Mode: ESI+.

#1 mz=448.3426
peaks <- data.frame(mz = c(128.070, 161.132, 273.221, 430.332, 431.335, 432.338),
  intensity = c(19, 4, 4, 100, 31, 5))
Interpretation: Ion formula probably C27H46NO4+. A better scan would help confirm this. Eluted at 4.8 min.

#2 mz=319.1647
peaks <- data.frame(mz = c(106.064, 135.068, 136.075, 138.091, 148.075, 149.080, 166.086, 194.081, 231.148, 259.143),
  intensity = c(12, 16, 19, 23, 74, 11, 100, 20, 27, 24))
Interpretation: Ion C17H23N2O4+, likely [M+H]+ of C17H22N2O4; structure open. Eluted at 4.6 min.
Annotated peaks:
- 106.064 C7H8N+
- 135.068 C8H9NO+•
- 136.075 C8H10NO+
- 138.091 C8H12NO+
- 148.075 C9H10NO+
- 166.086 C9H12NO2+
- 194.081 C10H12NO3+
- 231.148 C14H19N2O+ (C3H4O3 lost)
- 259.143 C15H19N2O2+ (C2H4O2 lost)

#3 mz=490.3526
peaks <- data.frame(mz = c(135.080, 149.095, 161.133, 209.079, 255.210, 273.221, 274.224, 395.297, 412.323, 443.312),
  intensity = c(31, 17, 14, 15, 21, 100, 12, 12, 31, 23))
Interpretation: Composition C29H48NO5+; not identified further. Eluted at 5.1 min.

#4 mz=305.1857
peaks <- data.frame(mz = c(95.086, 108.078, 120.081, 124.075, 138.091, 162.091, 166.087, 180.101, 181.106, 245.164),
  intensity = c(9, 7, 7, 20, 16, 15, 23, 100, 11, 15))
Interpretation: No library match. Tentative formulas, best first: C17H25N2O3+ (score 0.42, explains 44%). Losses from the precursor: C2H4O2 to 245.164. Low-mass fragments fit 138.091 C8H12NO+, 124.075 C7H10NO+. Eluted at 4.2 min.

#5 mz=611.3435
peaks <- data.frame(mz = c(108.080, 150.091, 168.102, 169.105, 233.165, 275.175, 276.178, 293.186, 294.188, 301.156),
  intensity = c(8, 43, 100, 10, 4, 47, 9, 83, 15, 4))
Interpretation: Ion formula probably C33H47N4O7+. Likely class: Tetrapyrroles and derivatives. A better scan would help confirm this. Eluted at 5.3 min.
Annotated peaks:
- 108.080 C7H10N+
- 150.091 C9H12NO+
- 168.102 C9H14NO2+
- 293.186 C16H25N2O3+

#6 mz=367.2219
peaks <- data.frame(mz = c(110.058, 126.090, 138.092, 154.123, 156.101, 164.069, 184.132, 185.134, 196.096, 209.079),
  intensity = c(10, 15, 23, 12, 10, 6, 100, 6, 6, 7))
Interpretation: Ion C19H31N2O5+, likely [M+H]+ of C19H30N2O5; structure open. A better scan would help confirm this. Eluted at 4.5 min.
Annotated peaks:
- 138.092 C8H12NO+
- 154.123 C9H16NO+
- 156.101 C8H14NO2+
- 164.069 C9H10NO2+
- 184.132 C10H18NO2+
- 196.096 C10H14NO3+

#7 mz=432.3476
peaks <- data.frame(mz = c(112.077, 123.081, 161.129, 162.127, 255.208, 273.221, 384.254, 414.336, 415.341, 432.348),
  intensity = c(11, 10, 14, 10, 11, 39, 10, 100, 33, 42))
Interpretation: Composition C27H46NO3+; not identified further. Eluted at 5.1 min.

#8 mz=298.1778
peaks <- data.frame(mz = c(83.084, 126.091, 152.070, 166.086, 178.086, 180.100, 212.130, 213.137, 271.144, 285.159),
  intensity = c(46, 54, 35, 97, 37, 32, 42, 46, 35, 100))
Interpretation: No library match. Formula: undetermined. Low-mass fragments fit 166.086 C9H12NO2+, 152.070 C8H10NO2+, 126.091 C7H12NO+. Eluted at 4.7 min.

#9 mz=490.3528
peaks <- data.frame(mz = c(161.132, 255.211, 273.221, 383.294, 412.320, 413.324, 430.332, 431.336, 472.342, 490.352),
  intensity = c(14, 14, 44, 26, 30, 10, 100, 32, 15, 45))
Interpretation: Ion C29H48NO5+, likely [M+H]+ of C29H47NO5; structure open. Eluted at 5.2 min.

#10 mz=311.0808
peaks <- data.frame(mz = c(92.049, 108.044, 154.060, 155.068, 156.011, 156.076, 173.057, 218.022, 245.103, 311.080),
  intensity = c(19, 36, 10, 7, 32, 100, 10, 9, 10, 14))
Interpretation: [M+H]+ of C12H14N4O4S, probably Sulfadimethoxine, COc1cc(NS(=O)(=O)c2ccc(N)cc2)nc(OC)n1. Likely class: Benzene and substituted derivatives. Eluted at 4.4 min.
Annotated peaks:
- 92.049 C6H6N+ (*c1ccc(N)cc1)
- 108.044 C6H6NO+
- 154.060 C6H8N3O2+ (*Nc1cc(OC)nc(OC)n1)
- 156.011 C6H6NO2S+ (*S(=O)(=O)c1ccc(N)cc1)
- 156.076 C6H10N3O2+ (*Nc1cc(OC)nc(OC)n1)
- 218.022 C6H8N3O4S+ (*S(=O)(=O)Nc1cc(OC)nc(OC)n1)
- 245.103 C12H13N4O2+ (H2O2S lost)
- 311.080 C12H15N4O4S+ (precursor)
Possible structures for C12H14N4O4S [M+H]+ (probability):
- Sulfadimethoxine, COc1cc(NS(=O)(=O)c2ccc(N)cc2)nc(OC)n1, p=0.79
- sulphamoprine, COc1cc(OC)nc(NS(=O)(=O)c2ccc(N)cc2)n1, p=0.09
- Sulfadoxine, COc1ncnc(NS(=O)(=O)c2ccc(N)cc2)c1OC, p=0.05
- not listed, p=0.07

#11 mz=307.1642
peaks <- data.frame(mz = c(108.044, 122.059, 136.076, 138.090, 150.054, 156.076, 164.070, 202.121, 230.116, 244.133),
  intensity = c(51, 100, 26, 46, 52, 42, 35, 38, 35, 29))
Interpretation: Ion C16H23N2O4+, likely [M+H]+ of C16H22N2O4; structure open. Eluted at 4.3 min.
Annotated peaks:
- 108.044 C6H6NO+
- 122.059 C7H8NO+
- 136.076 C8H10NO+
- 138.090 C8H12NO+
- 150.054 C8H8NO2+
- 164.070 C9H10NO2+
- 202.121 C13H16NO+
- 230.116 C14H16NO2+ (C2H7NO2 lost)
- 244.133 C15H18NO2+ (CH5NO2 lost)

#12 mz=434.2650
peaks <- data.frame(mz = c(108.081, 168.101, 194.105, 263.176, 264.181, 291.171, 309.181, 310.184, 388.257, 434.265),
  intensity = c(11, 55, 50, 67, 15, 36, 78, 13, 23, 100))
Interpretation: Composition C23H36N3O5+; not identified further. Eluted at 4.5 min.

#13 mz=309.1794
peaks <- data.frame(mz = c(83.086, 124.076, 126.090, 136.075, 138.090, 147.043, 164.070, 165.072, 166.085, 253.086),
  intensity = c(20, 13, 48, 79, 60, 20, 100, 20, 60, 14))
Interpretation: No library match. Formula: undetermined. Low-mass fragments fit 138.090 C8H12NO+, 136.075 C8H10NO+, 126.090 C7H12NO+. Often a marker: 136.075 (tyrosine immonium); isomers are possible. Eluted at 3.9 min.

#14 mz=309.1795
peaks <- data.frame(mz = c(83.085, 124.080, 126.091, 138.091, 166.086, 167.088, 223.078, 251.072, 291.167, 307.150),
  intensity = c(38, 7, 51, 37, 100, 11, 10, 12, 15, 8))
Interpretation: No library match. Tentative formulas, best first: C16H25N2O4+ (score 0.29, explains 42%). Losses from the precursor: H2O to 291.167. Low-mass fragments fit 166.086 C9H12NO2+, 126.091 C7H12NO+, 83.085 C6H11+. Eluted at 4.1 min.

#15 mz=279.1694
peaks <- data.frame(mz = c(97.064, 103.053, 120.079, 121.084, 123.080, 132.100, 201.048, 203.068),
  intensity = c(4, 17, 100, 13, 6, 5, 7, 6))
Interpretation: [M+H]+ of C15H22N2O3; a weak lead is 2-[[(2S)-2-amino-3-phenylpropanoyl]amino]hexanoic acid, CCCCC(NC(=O)C(N)Cc1ccccc1)C(=O)O or something close to it. Likely class: Carboxylic acids and derivatives. Eluted at 3.3 min.
Annotated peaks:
- 97.064 C6H9O+
- 103.053 C8H7+
- 120.079 C8H10N+

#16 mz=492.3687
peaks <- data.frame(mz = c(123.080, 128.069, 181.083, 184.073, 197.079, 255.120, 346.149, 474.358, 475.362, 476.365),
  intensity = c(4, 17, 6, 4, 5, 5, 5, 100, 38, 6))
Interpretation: Ion C29H50NO5+, likely [M+H]+ of C29H49NO5; structure open. Eluted at 4.5 min.

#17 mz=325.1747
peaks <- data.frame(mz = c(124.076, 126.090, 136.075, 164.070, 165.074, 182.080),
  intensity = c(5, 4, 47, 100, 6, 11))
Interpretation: Ion formula probably C16H25N2O5+. This spectrum alone may not be enough to confirm it. Eluted at 3.7 min.
Annotated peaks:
- 124.076 C7H10NO+
- 126.090 C7H12NO+
- 136.075 C8H10NO+
- 164.070 C9H10NO2+
- 182.080 C9H12NO3+

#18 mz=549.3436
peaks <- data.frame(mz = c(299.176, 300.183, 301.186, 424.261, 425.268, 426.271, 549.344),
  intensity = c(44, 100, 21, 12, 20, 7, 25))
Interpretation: Ion C32H45N4O4+, likely [M+H]+ of C32H44N4O4; structure open. Likely class: Tetrapyrroles and derivatives. A better scan would help confirm this. Eluted at 5.1 min.
Annotated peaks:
- 300.183 C18H24N2O2+•
- 424.261 C30H34NO+
- 425.268 C27H37O4+
- 549.344 C32H45N4O4+ (precursor)

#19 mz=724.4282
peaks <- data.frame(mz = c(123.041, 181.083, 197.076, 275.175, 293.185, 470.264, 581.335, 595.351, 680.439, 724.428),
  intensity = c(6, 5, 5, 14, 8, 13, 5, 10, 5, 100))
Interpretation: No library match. Formula: undetermined. Eluted at 5.1 min.

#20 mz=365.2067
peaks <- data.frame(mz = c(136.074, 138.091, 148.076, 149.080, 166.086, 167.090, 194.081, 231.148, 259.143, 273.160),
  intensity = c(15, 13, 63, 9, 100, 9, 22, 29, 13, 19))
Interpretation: Ion formula probably C19H29N2O5+. Eluted at 4.6 min.
Annotated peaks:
- 138.091 C8H12NO+
- 148.076 C9H10NO+
- 166.086 C9H12NO2+
- 194.081 C10H12NO3+
- 231.148 C14H19N2O+
- 259.143 C15H19N2O2+
- 273.160 C16H21N2O2+ (C3H8O3 lost)

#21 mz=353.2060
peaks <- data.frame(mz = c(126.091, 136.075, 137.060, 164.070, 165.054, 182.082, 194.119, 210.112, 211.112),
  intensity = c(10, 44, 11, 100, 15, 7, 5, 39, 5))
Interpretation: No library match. Tentative formulas, best first: C18H29N2O5+ (score 0.12, explains 58%). Low-mass fragments fit 136.075 C8H10NO+, 126.091 C7H12NO+. Often a marker: 136.075 (tyrosine immonium); isomers are possible. Eluted at 3.8 min.

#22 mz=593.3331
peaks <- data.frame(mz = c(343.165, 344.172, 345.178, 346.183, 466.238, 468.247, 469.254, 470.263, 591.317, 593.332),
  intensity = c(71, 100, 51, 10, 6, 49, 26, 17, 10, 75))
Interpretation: Ion C33H45N4O6+, likely [M+H]+ of C33H44N4O6; structure open. Likely class: Tetrapyrroles and derivatives. Eluted at 4.6 min.
Annotated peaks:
- 343.165 C19H23N2O4+
- 344.172 C19H24N2O4+•
- 345.178 C19H25N2O4+
- 468.247 C26H34N3O5+
- 469.254 C26H35N3O5+•
- 470.263 C26H36N3O5+
- 593.332 C33H45N4O6+ (precursor)
Possible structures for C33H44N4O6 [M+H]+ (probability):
- CCC1=C(C)C(=O)NC1CC1=NC(=Cc2[nH]c(CC3NC(=O)C(CC)C3C)c(C)c2CCC(=O)O)C(CCC(=O)O)=C1C (in silico), p=0.12
- CCC=C(C)C(Cc1[nH]c(C=C2N=C(CC3NC(=O)C(C)=C3CC)C(C)=C2CCC(=O)O)c(CCC(=O)O)c1C)NC=O, p=0.04
- not listed, p=0.84

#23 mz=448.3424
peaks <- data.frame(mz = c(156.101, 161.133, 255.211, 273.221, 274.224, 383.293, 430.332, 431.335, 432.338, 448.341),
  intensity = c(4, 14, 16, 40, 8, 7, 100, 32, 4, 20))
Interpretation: Composition C27H46NO4+; not identified further. Eluted at 4.6 min.

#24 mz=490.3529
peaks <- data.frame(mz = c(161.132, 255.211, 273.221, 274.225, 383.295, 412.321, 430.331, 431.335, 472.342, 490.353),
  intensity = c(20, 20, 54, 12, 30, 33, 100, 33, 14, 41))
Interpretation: Ion C29H48NO5+, likely [M+H]+ of C29H47NO5; structure open. Eluted at 5.2 min.

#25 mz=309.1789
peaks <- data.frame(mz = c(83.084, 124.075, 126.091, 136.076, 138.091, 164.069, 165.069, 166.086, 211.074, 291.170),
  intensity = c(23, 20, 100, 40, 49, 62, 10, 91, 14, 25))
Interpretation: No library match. Formula: undetermined. Low-mass fragments fit 138.091 C8H12NO+, 126.091 C7H12NO+, 124.075 C7H10NO+. Eluted at 3.9 min.

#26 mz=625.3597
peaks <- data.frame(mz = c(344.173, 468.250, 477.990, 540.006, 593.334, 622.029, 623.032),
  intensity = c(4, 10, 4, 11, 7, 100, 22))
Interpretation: Composition C34H49N4O7+; not identified further. A better scan would help confirm this. Some main peaks are unassigned, so the spectrum may be mixed. Eluted at 4.7 min.

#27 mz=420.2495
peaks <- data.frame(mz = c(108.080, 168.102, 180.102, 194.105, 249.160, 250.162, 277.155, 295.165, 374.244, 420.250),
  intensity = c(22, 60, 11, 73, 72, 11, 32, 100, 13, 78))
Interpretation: Ion formula probably C22H34N3O5+. Eluted at 4.2 min.
Annotated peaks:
- 108.080 C7H10N+
- 168.102 C9H14NO2+
- 180.102 C10H14NO2+
- 194.105 C10H14N2O2+•
- 249.160 C14H21N2O2+
- 295.165 C15H23N2O4+
- 420.250 C22H34N3O5+ (precursor)

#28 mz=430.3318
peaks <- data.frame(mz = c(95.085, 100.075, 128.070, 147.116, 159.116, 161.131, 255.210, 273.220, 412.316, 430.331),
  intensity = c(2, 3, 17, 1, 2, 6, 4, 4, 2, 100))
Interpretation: Ion C27H44NO3+, likely [M+H]+ of C27H43NO3; structure open. Eluted at 4.8 min.
Annotated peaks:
- 95.085 C7H11+
- 100.075 C5H10NO+
- 128.070 C6H10NO2+
- 147.116 C11H15+
- 159.116 C12H15+
- 161.131 C12H17+
- 255.210 C19H27+
- 273.220 C19H29O+
- 430.331 C27H44NO3+ (precursor)

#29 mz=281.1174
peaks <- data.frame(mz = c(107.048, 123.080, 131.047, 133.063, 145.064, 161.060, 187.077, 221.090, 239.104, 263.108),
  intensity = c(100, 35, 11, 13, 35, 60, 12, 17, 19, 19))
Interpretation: Composition C18H17O3+; not identified further. A better scan would help confirm this. Eluted at 4.0 min.
Annotated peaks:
- 107.048 C7H7O+
- 145.064 C10H9O+
Possible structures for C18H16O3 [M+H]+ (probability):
- O=CC(=Cc1ccc(O)cc1)CC=Cc1ccc(O)cc1, p=0.23
- CC1c2cc(C=CC=O)ccc2OC1c1ccc(O)cc1, p=0.13
- 1-(2-hydroxyphenyl)-5-(2-methoxyphenyl)penta-1,4-dien-3-one, COc1ccccc1C=CC(=O)C=Cc1ccccc1O, p=0.04
- not listed, p=0.60

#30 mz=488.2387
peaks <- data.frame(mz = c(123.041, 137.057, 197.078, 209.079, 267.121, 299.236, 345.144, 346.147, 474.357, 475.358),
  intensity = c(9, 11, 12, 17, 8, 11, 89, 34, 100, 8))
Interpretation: Composition C25H34N3O7+; not identified further. A better scan would help confirm this. Eluted at 4.6 min.
Annotated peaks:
- 267.121 C14H19O5+
- 299.236 C21H31O+
- 345.144 C18H21N2O5+

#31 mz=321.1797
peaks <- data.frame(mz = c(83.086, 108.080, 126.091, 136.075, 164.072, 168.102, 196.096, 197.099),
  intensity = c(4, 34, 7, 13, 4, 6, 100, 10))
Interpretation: Ion formula probably C17H25N2O4+. A better scan would help confirm this. Eluted at 4.0 min.
Annotated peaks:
- 83.086 C6H11+
- 108.080 C7H10N+
- 126.091 C7H12NO+
- 136.075 C8H10NO+
- 168.102 C9H14NO2+
- 196.096 C10H14NO3+

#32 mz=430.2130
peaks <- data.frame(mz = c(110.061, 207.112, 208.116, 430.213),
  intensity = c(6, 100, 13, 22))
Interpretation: Ion formula probably C23H29FN3O4+. Likely class: Organooxygen compounds. Eluted at 4.1 min.
Annotated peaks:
- 110.061 C3H9FNO2+
- 430.213 C23H29FN3O4+ (precursor)
Possible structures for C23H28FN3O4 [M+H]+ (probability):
- Cc1nc2n(c(=O)c1CCN1CCC(C(=O)c3ccc(F)cc3O)CC1)CCCC2O, p=0.13
- Cc1nc2n(c(=O)c1CCN1CCC(C(=O)c3ccc(O)cc3F)CC1)CCCC2O, p=0.04
- Cc1nc2n(c(=O)c1CCN1CCC(C(=O)c3ccc(F)cc3O)CC1)C(O)CCC2 (in silico), p=0.03
- not listed, p=0.80

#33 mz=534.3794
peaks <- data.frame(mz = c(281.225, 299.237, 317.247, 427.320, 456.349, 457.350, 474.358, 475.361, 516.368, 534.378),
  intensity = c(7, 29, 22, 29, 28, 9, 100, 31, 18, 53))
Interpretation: Ion formula probably C31H52NO6+. Eluted at 5.2 min.

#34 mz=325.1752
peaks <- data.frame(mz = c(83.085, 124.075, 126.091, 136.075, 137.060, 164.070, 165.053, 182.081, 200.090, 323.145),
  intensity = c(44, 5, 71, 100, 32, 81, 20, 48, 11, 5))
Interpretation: Ion formula probably C16H25N2O5+. This spectrum alone may not be enough to confirm it. Eluted at 3.7 min.
Annotated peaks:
- 83.085 C6H11+
- 124.075 C7H10NO+
- 126.091 C7H12NO+
- 136.075 C8H10NO+
- 164.070 C9H10NO2+
- 165.053 C9H9O3+
- 182.081 C9H12NO3+
- 200.090 C9H14NO4+

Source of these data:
Species named by the depositors: Homo sapiens
Mass spectrometer: maXis
Study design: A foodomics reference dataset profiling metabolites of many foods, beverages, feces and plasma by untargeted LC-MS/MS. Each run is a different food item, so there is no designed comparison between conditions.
Extract: ethanol
Method: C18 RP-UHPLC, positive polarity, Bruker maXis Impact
Data set: CIAO C18-LC-MS/MS Positive Polarity
MassIVE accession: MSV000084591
